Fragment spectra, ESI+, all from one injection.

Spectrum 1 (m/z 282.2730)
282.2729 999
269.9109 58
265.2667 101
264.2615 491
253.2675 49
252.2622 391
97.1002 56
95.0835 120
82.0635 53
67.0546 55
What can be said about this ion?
Precursor loses H2O to 264.2615, CH2O to 252.2622. By mass alone: 67.0546 C5H7+. tR 391 s.

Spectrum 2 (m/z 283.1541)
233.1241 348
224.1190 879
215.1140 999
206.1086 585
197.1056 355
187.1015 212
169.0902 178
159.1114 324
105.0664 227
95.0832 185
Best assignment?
Ion formula probably C15H23O5+. The call may need more than this one scan. Much of the strong signal is not assigned to this ion. tR 321 s.

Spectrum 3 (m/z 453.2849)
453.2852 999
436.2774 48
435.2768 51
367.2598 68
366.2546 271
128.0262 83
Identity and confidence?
Precursor loses H2O to 435.2768. Tentative formulas, best first: C26H37N4O3+ 0.15. tR 418 s.

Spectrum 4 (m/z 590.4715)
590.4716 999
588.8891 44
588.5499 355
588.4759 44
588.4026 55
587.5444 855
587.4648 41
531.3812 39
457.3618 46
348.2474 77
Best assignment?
Ion formula probably C34H65NNaO5+. Much of the strong signal is not assigned to this ion. tR 663 s.

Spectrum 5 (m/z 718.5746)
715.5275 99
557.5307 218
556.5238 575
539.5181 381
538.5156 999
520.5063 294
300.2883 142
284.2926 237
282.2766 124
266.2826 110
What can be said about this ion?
Precursor loses C6H10O5 to 556.5238. tR 596 s.

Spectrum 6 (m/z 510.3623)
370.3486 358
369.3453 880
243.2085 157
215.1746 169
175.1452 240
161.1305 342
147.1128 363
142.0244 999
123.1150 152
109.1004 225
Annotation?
Precursor loses C2H8NO4P to 369.3453. By mass alone: 147.1128 C6H15N2O2+. tR 484 s.

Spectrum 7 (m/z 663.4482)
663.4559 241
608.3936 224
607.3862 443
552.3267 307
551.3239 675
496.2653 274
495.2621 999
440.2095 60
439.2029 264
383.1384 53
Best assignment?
Precursor loses C4H8 to 607.3862. Tentative formulas, best first: C38H63O9+ 0.19. tR 701 s.

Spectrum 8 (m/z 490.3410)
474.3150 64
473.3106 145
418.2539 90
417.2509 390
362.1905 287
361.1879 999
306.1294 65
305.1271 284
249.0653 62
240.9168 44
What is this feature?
Tentative formulas, best first: C25H49ClN3O4+ 0.12. tR 575 s.

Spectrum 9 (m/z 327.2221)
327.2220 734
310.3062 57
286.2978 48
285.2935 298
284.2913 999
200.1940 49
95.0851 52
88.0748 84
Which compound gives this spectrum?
By mass alone: 95.0851 C7H11+, 88.0748 C4H10NO+. tR 531 s.

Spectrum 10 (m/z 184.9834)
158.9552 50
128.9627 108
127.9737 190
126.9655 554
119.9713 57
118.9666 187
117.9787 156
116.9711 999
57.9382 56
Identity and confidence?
Reads as inorganic or metal-containing ion. Confidence 0.80. tR 635 s.

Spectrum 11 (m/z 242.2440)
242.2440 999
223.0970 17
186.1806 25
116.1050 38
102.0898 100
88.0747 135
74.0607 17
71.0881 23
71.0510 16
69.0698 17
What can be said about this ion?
Precursor loses C4H8 to 186.1806. tR 461 s.

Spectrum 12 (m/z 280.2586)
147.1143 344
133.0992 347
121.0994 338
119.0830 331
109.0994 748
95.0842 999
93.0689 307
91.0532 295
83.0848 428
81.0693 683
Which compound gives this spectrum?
Unknown. tR 471 s.

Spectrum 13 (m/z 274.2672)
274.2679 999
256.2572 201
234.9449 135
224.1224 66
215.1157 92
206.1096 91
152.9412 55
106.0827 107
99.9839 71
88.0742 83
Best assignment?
Precursor loses H2O to 256.2572. tR 347 s.

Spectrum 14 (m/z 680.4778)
677.4034 119
664.4554 351
663.4503 592 C42H64O4P+ (loss of NH3)
608.3886 406 C37H55NO4P+ (loss of C5H12)
607.3900 703 C38H56O4P+ (loss of C4H11N)
552.3307 370
551.3262 999 C34H48O4P+ (loss of C8H19N)
496.2659 314
495.2634 915 C30H40O4P+ (loss of C12H27N)
439.2024 154 C26H32O4P+
Which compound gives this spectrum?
Ion formula probably C42H67NO4P+. Confidence 0.63. tR 702 s.

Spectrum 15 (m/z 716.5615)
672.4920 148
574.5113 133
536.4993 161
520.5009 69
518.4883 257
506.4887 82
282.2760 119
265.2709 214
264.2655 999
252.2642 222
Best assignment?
Ion formula probably C40H78NO9+. A better scan would help confirm this. Much of the strong signal is not assigned to this ion. tR 605 s.

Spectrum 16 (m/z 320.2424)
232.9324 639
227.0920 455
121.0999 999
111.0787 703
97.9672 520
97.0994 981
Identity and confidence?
Ion formula probably C16H34NO5+. Much of the strong signal is not assigned to this ion. tR 456 s.

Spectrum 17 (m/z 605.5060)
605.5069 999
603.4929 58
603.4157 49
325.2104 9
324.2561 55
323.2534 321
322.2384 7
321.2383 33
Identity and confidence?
Tentative formulas, best first: C33H69N2O7+ 0.11. tR 649 s.

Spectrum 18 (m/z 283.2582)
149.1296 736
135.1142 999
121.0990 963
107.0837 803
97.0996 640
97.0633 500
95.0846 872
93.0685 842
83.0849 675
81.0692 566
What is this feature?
By mass alone: 83.0849 C6H11+. tR 453 s.

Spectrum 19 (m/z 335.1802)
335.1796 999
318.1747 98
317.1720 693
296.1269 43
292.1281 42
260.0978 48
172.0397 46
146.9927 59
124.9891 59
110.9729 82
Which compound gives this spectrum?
Tentative formulas, best first: C14H27N2O7+ 0.65. The first would be C14H26N2O7 as [M+H]+. If C14H27N2O7+: fragments: 317.1720 C14H25N2O6+, 172.0397 C10H6NO2+, 146.9927 C4H3O6+. tR 336 s.

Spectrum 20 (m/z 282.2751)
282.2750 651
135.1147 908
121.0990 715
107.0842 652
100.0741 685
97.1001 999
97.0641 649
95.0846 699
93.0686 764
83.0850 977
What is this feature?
Unknown. tR 499 s.

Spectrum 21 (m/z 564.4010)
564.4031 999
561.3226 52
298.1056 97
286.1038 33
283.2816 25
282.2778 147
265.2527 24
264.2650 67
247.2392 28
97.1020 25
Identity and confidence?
By mass alone: 97.1020 C7H13+. tR 687 s.

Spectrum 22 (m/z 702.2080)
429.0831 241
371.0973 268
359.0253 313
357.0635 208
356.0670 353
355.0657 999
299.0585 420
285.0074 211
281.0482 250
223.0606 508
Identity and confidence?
Tentative formulas, best first: C33H36NO16+ 0.10. tR 589 s.

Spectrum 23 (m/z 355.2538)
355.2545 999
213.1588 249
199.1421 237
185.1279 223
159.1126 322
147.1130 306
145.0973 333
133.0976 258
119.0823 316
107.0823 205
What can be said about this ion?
Unknown. tR 344 s.

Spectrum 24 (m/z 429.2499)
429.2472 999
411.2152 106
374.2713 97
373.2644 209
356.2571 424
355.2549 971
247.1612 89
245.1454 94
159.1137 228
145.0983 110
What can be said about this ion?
No confident match or formula. tR 341 s.

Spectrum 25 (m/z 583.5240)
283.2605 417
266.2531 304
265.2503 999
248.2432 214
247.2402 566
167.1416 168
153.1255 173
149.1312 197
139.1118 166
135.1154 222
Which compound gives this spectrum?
No annotation. tR 650 s.

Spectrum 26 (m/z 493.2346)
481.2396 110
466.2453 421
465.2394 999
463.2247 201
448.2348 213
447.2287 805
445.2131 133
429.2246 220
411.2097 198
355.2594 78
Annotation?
Precursor loses CO to 465.2394, CH2O to 463.2247, CH2O2 to 447.2287. tR 323 s.

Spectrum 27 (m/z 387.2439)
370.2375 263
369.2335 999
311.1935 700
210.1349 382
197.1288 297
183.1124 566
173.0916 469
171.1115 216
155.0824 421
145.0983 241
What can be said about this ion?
Precursor loses H2O to 369.2335. tR 350 s.

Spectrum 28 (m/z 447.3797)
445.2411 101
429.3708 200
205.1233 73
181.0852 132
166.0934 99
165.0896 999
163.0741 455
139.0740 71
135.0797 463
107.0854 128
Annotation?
Precursor loses H2O to 429.3708. By mass alone: 107.0854 C8H11+. Tentative formulas, best first: C27H52NaO3+ 0.10. tR 651 s.

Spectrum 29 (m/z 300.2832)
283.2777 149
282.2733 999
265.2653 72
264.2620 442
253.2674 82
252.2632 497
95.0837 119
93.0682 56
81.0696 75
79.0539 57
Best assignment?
Precursor loses H2O to 282.2733, 2 H2O to 264.2620. By mass alone: 81.0696 C6H9+, 79.0539 C6H7+. tR 393 s.

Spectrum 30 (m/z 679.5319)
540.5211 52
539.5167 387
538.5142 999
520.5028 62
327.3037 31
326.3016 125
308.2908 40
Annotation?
Reads as inorganic or metal-containing ion. Confidence 0.80. tR 577 s.

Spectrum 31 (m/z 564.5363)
562.5208 94
561.5175 243
561.3257 107
310.3097 103 C20H40NO+
283.2815 220
282.2789 999 C18H36NO+
265.2545 130 C18H33O+
247.2398 131
226.9512 215
158.9641 180
Best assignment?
Ion formula probably C36H70NO3+. Confidence 0.54. tR 726 s.
Chance of each structure for C36H69NO3 [M+H]+: 12-hydroxy-N-octadec-9-enoyloctadecanamide, CCCCCCCCC=CCCCCCCCC(=O)NC(=O)CCCCCCCCCCC(O)CCCCCC: 0.32; something else: 0.68

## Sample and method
Source: Mus musculus
Acquired on: maXis
Preparation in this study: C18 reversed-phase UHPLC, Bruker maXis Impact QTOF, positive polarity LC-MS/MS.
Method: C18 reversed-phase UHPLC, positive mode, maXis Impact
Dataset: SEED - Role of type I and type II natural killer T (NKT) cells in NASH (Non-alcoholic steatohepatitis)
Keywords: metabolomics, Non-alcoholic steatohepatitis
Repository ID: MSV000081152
